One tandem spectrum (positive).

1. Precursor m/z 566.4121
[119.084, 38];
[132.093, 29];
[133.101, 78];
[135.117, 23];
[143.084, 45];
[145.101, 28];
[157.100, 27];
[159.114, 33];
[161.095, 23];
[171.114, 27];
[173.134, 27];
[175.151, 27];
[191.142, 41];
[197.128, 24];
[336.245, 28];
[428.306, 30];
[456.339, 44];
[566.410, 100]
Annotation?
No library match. No confident formula. Small ions: 157.100 C12H13+, 145.101 C11H13+, 133.101 C10H13+.

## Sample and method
Species: Homo sapiens
MS platform: 6545 Q-TOF LC/MS
Data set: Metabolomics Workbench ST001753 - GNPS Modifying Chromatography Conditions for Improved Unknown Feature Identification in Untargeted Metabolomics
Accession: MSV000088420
